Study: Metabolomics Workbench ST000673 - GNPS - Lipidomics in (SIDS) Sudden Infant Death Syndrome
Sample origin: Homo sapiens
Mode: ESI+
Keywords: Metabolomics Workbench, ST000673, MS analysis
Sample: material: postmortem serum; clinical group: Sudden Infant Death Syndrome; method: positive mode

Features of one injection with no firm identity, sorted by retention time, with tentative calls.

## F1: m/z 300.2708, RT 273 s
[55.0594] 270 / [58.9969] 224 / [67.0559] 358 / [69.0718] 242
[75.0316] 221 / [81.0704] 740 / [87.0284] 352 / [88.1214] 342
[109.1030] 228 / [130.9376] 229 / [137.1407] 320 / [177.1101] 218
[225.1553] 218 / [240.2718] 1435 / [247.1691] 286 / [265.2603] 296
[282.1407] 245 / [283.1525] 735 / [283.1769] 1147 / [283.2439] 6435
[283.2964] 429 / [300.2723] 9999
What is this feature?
Precursor loses NH3 to 283.2439. By mass alone: 81.0704 C6H9+. No confident formula. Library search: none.

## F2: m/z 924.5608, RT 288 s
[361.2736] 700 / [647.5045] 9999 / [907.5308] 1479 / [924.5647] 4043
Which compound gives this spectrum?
Tentatively the lipid PI 40:8 (C49H79O13P, [M+NH4]+). (p = 0.53).
Peaks:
- m/z 361.2736 C23H37O3+
- m/z 907.5308 C49H80O13P+ (loss of NH3)
- m/z 924.5647 C49H83NO13P+ precursor

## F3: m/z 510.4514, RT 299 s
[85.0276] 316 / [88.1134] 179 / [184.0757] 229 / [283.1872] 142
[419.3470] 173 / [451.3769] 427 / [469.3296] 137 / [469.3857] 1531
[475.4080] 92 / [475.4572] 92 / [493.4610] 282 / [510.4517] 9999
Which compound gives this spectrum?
Precursor loses C3H9N to 451.3769. By mass alone: 85.0276 C4H5O2+. No confident formula. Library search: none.

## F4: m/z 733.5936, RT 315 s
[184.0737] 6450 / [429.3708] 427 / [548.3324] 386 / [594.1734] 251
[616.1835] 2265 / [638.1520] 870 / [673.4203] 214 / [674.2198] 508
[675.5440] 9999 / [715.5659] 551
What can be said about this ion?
Ranked ion formulas (unconfirmed): C40H81N2O9+ (score 0.11, explains 48%). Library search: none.

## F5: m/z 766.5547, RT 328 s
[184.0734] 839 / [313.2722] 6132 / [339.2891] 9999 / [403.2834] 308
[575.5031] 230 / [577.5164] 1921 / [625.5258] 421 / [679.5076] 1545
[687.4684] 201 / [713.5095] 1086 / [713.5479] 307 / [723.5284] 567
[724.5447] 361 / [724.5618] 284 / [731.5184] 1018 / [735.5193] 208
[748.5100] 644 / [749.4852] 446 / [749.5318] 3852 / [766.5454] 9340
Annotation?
Precursor loses NH3 to 749.5318, H2O + NH3 to 731.5184. No confident formula. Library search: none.

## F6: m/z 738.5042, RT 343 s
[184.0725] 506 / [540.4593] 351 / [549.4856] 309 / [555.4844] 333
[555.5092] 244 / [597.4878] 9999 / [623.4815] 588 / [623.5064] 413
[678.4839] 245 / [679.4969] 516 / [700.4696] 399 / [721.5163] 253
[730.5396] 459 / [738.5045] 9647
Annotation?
Tentative composition C41H73NO8P+. (p = 0.57).
Peaks:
- m/z 184.0725 C5H15NO4P+
- m/z 597.4878 C39H65O4+
- m/z 623.4815 C37H68O5P+
- m/z 738.5045 C41H73NO8P+ precursor

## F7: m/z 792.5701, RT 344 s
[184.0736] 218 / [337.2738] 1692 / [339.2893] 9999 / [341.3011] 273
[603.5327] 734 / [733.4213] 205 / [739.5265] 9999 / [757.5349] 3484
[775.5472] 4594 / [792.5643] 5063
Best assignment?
Precursor loses NH3 to 775.5472, H2O + NH3 to 757.5349. No confident formula. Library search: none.

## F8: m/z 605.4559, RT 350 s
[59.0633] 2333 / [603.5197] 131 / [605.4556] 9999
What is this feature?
Composition C32H65N2O6S+; not identified further. Another ion of the same compound would help confirm this.

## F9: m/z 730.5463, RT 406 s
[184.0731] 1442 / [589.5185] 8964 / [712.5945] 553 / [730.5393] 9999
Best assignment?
Ranked ion formulas (unconfirmed): C40H76NO10+ (score 0.29, explains 80%). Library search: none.

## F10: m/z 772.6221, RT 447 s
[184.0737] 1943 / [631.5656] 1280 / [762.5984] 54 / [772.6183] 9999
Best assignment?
Ion C44H87NO7P+, likely [M+H]+ of C44H86NO7P; structure open. Likely class: Glycerophospholipids. (p = 0.84).
Peaks:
- m/z 184.0737 C5H15NO4P+
- m/z 631.5656 C41H75O4+
- m/z 772.6183 C44H87NO7P+ precursor

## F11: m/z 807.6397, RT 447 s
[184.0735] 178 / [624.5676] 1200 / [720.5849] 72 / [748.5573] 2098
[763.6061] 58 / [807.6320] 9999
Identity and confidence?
Composition C45H89N2NaO6P+; not identified further.

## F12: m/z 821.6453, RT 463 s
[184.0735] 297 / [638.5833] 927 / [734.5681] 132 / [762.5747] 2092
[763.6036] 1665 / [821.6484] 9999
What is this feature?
Probably SM 41:2;O2, C46H91N2O6P, as [M+Na]+. (p = 0.90).
Peaks:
- m/z 638.5833 C41H77NNaO2+
- m/z 762.5747 C43H82NNaO6P+ (loss of C3H9N)
- m/z 821.6484 C46H91N2NaO6P+ precursor

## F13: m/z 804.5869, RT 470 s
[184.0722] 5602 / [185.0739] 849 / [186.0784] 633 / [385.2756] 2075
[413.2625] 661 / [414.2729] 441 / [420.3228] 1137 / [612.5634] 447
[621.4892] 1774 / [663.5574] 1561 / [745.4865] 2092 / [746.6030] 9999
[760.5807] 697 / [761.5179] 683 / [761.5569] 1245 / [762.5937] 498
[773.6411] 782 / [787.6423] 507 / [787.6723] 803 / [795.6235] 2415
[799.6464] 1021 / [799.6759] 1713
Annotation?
Tentative composition C47H83NO7P+. This scan alone may not settle the call.

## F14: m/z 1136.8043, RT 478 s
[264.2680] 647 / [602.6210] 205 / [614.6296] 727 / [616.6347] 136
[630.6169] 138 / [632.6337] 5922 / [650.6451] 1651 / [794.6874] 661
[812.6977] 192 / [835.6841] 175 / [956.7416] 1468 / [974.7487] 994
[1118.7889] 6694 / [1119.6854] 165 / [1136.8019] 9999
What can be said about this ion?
Ion C60H114NO18+, likely [M+H]+ of C60H113NO18; structure open. Likely class: Sphingolipids. (p = 0.97).
Peaks:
- m/z 264.2680 C18H34N+
- m/z 632.6337 C42H82NO2+
- m/z 650.6451 C42H84NO3+
- m/z 794.6874 C48H92NO7+
- m/z 956.7416 C54H102NO12+
- m/z 974.7487 C54H104NO13+
- m/z 1118.7889 C60H112NO17+ (loss of H2O)
- m/z 1136.8019 C60H114NO18+ precursor
Ranked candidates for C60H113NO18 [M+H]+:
- CCCCCCCCCCCCCC=CC(O)C(COC1OC(COC2OC(CO)C(OC3OC(CO)C(O)C(O)C3O)C(O)C2O)C(O)C(O)C1O)NC(=O)CCCCCCCCCCCCCCCCCCCCCCC: 0.23
- CCCCCCCCCCCCCC=CC(O)C(COC1OC(CO)C(O)C(OC2OC(CO)C(O)C(O)C2O)C1OC1OC(CO)C(O)C(O)C1O)NC(=O)CCCCCCCCCCCCCCCCCCCCCCC: 0.12
- CCCCCCCCCCCCCC=CC(O)C(COC1OC(CO)C(OC2OC(CO)C(OC3OC(CO)C(O)C(O)C3O)C(O)C2O)C(O)C1O)NC(=O)CCCCCCCCCCCCCCCCCCCCCCC: 0.12
- iGb3Cer d18:1/24:0, CCCCCCCCCCCCCC=CC(O)C(COC1OC(CO)C(OC2OC(CO)C(O)C(OC3OC(CO)C(O)C(O)C3O)C2O)C(O)C1O)NC(=O)CCCCCCCCCCCCCCCCCCCCCCC: 0.05
- not listed: 0.48

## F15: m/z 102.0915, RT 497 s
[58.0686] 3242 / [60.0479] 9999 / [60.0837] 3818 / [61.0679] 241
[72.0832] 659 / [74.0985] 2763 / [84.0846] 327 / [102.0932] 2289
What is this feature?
Tentative composition C5H12NO+.
